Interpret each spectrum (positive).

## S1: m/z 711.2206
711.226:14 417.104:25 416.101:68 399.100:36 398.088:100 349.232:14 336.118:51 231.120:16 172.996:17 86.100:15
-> Ranked ion formulas (unconfirmed): C26H39N4O19+ (score 0.20, explains 92%). Observed at 6.0 min.

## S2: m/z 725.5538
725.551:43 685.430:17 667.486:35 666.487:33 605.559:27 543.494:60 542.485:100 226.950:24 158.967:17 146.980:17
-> A weak lead: SM 34:1;O2, C39H79N2O6P, [M+Na]+. Observed at 13.2 min.

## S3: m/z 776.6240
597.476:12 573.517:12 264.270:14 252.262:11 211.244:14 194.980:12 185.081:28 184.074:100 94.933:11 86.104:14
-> Best ion formula, uncertain: C43H87NO8P+. This scan alone may not settle the call. Observed at 9.1 min.

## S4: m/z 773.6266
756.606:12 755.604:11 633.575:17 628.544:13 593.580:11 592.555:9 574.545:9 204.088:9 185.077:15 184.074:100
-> No confident match or formula. Observed at 8.6 min.

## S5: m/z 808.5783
806.531:19 749.506:21[C41H75NaO8P+ (loss of C3H9N)] 747.495:16 256.138:14 208.014:25[C7H8NNaO3P+] 185.074:19 184.074:100 146.983:14 115.011:14 87.045:14[C4H7O2+]
-> Best ion formula, uncertain: C44H84NNaO8P+. Another ion of the same compound would help confirm this. (p = 0.84). Observed at 12.3 min.

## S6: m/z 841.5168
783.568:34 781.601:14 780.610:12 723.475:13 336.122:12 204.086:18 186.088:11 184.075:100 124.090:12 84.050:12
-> Best ion formula, uncertain: C48H75NO9P+. What was isolated is the M+1 isotope of that ion. (p = 0.51). Observed at 9.1 min.

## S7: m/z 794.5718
794.573:26[C45H81NO8P+ (precursor)] 653.550:43[C43H73O4+ (loss of C2H8NO4P)] 652.541:23[C39H75NO4P+ (loss of C6H6O4)] 651.534:61 606.561:38 259.172:20 185.074:22 184.074:100[C5H15NO4P+] 146.982:28 88.044:19
-> Best ion formula, uncertain: C45H81NO8P+. Likely class: Glycerophospholipids. (p = 0.74). Observed at 8.9 min.

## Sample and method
Mass spectrometer: maXis
Preparation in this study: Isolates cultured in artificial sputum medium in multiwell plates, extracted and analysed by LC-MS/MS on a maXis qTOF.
Run type: pooled QC
Title: CF Strains ASM Media
Repository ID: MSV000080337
